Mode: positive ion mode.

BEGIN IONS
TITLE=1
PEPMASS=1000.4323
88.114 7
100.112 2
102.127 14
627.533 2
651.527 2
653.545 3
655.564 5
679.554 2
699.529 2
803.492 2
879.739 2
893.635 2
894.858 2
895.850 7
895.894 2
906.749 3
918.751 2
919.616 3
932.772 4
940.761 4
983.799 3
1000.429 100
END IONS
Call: By mass alone: 102.127 C6H16N+, 100.112 C6H14N+. No confident formula. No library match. Retention time: 10.5 min.

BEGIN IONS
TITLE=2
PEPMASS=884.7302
573.485 37 C37H65O4+
575.501 77 C37H67O4+
611.464 4 C39H63O5+
625.516 4 C41H69O4+
867.703 23 C55H95O7+ (NH3 lost)
884.730 100 C55H98NO7+ (precursor)
END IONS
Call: Tentative composition C55H98NO7+. Retention time: 9.5 min.

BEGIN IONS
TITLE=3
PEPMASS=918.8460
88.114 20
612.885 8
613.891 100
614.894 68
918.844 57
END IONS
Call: Tentative composition C58H112NO6+. A better scan would help confirm this. Some main peaks are unassigned, so the spectrum may be mixed. Retention time: 10.4 min.

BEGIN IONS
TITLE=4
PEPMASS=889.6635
88.113 6
575.501 15 C37H67O4+
576.504 29 C39H69K+•
577.518 54 C37H69O4+
578.521 100 C39H71K+•
601.517 7 C39H69O4+
602.519 18 C41H71K+•
604.535 6
616.499 4
872.738 33
END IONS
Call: Tentative composition C55H94KO6+. Retention time: 9.9 min.

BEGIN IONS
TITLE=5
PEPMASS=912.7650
575.501 3 C37H67O4+
599.501 5 C39H67O4+
601.516 62 C39H69O4+
603.532 39 C39H71O4+
613.481 4 C39H65O5+
625.513 7
895.737 21 C57H99O7+ (NH3 lost)
912.763 100 C57H102NO7+ (precursor)
END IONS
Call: Tentative composition C57H102NO7+. Retention time: 9.8 min.

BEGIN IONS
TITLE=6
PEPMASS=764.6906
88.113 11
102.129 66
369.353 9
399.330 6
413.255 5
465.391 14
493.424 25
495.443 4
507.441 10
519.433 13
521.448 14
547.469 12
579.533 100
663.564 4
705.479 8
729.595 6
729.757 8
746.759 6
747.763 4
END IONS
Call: By mass alone: 102.129 C6H16N+, 88.113 C5H14N+. No confident formula. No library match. Retention time: 9.5 min.

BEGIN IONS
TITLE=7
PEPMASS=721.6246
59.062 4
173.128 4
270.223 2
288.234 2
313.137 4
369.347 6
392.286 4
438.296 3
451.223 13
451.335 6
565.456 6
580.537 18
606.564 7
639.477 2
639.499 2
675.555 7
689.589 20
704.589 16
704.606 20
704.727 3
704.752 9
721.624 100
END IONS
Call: Tentative composition C47H81N2O3+. Another ion of the same compound would help confirm this. Retention time: 10.0 min.

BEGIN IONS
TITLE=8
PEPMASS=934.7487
339.286 1
599.499 1
613.479 2 C39H65O5+
621.487 2 C41H65O4+
623.502 30 C41H67O4+
625.516 13 C41H69O4+
647.503 2 C43H67O4+
827.659 2
899.761 2
917.723 11 C59H97O7+ (NH3 lost)
934.738 100
END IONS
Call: C59H100NO7+; most likely C59H96O7 as [M+NH4]+. No structure assigned. Likely class: Glycerolipids. Retention time: 9.6 min.

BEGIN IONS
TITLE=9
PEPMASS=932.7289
337.271 2
611.466 3 C39H63O5+
613.478 3
621.485 25 C41H65O4+
623.500 33 C41H67O4+
625.529 2
631.489 1 C39H67O6+
915.705 14 C59H95O7+ (NH3 lost)
932.732 100 C59H98NO7+ (precursor)
END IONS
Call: Tentative composition C59H98NO7+. Retention time: 9.3 min.

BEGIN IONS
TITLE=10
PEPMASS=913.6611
601.517 54 C39H69O4+
602.520 100 C41H71K+•
604.535 6
614.479 5
896.739 35
END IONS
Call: Tentative composition C57H94KO6+. Retention time: 9.8 min.

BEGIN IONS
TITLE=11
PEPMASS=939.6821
88.113 8
89.117 1
337.276 1
339.286 1
602.515 2 C41H71K+•
603.536 1 C39H71O4+
604.530 3
616.501 1
618.512 2 C41H71KO+•
623.507 2 C41H67O4+
624.506 4
625.518 3
626.519 6 C43H71K+•
627.530 5 C43H72K+
628.536 12 C43H73K+•
630.550 1
873.690 1
904.738 1
922.750 5
936.826 1
939.678 100 C59H96KO6+ (precursor)
END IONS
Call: Tentative composition C59H96KO6+. Retention time: 9.9 min.

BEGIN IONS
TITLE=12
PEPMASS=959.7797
59.063 3
88.113 1 C5H14N+
874.696 28 C56H92NO6+ (C5H11N lost)
899.706 11
901.704 2 C57H93N2O6+ (C4H10 lost)
901.729 1 C59H97O6+ (C2H6N2 lost)
959.779 100 C61H103N2O6+ (precursor)
END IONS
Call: Tentative composition C61H103N2O6+. Another ion of the same compound would help confirm this. Retention time: 9.9 min.

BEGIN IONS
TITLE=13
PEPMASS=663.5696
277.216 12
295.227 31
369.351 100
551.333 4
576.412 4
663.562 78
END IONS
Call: Ranked ion formulas (unconfirmed): C45H75O3+ 0.73; C40H75N2O5+ 0.11. Top candidate: [M+H]+ of C45H74O3. Assuming C45H75O3+: fragments: 369.351 C27H45+, 295.227 C18H31O3+, 277.216 C18H29O2+. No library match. Retention time: 9.4 min.

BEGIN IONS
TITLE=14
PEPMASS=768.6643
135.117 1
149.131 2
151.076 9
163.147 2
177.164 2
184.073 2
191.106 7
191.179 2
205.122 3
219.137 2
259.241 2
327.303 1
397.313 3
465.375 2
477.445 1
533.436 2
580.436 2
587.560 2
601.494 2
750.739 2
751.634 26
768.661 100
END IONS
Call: C53H86NO2+; most likely C53H82O2 as [M+NH4]+. No structure assigned. Retention time: 9.5 min.

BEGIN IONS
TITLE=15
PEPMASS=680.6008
295.225 5
369.351 100 C27H45+
607.393 5
663.453 17
663.569 25 C45H75O3+ (NH3 lost)
680.600 14 C45H78NO3+ (precursor)
END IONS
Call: [M+NH4]+ of C45H74O3; a weak lead is CCCc1oc(CCCCCCCCC(=O)OC2CCC3(C)C(=CCC4C3CCC3(C)C(C(C)CCCC(C)C)CCC43)C2)c(C)c1C or something close to it. Likely class: Steroids and steroid derivatives. Retention time: 10.0 min.

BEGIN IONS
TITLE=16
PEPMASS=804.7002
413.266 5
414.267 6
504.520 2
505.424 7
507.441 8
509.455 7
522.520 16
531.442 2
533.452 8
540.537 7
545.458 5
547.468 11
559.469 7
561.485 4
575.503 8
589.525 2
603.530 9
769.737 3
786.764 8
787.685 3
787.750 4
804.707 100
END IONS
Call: Ion formula C50H94NO6+; adduct and structure open. Retention time: 9.8 min.

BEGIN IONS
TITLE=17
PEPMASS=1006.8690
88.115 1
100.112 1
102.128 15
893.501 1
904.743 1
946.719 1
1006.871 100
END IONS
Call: By mass alone: 102.128 C6H16N+, 100.112 C6H14N+. No confident formula. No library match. Retention time: 10.2 min.

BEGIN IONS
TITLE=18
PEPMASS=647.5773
81.070 1 C6H9+
147.117 1 C11H15+
159.123 3
163.149 2 C12H19+
213.152 1
279.233 3 C18H31O2+
289.293 1
345.278 2 C23H37O2+
345.287 1
347.299 1
355.348 2
359.299 3
365.320 4 C27H41+
367.336 13 C27H43+
369.332 1
369.352 10 C27H45+
371.289 2
413.344 1
439.357 1 C30H47O2+
535.439 3
535.465 1
647.575 100 C45H75O2+ (precursor)
END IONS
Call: Tentative composition C45H75O2+. Retention time: 10.5 min.

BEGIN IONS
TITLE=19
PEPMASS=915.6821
88.113 11
601.515 9 C41H70K+
602.518 19 C41H71K+•
603.531 27 C39H71O4+
604.535 100 C41H73K+•
616.497 7
898.755 28
END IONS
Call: Tentative composition C57H96KO6+. Retention time: 9.9 min.

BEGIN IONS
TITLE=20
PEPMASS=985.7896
88.113 33 C5H14N+
89.116 6
325.212 8 C17H29N2O4+
623.530 6 C44H67N2+
639.484 7
900.709 100 C58H94NO6+ (C5H11N lost)
903.724 29
903.753 5 C58H99N2O5+ (C5H6O lost)
925.656 9
925.687 15
925.719 42 C60H95NO6+•
927.734 47 C60H97NO6+•
941.704 8
985.788 57 C63H105N2O6+ (precursor)
END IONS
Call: Tentative composition C63H105N2O6+. Another ion of the same compound would help confirm this. Retention time: 10.0 min.

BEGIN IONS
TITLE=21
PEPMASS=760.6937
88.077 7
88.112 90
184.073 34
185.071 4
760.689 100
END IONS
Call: By mass alone: 88.112 C5H14N+, 88.077 C4H10NO+. No confident formula. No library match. Retention time: 10.6 min.

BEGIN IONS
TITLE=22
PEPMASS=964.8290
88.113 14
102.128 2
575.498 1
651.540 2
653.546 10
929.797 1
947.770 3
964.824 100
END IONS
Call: By mass alone: 102.128 C6H16N+, 88.113 C5H14N+. No confident formula. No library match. Retention time: 9.9 min.

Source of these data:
Sample origin: Homo sapiens
Sample metadata: clinical group: scleroderma with PAH; method: reversed-phase LC-MS, positive mode, QTOF; treatment: rest; material: plasma
Title: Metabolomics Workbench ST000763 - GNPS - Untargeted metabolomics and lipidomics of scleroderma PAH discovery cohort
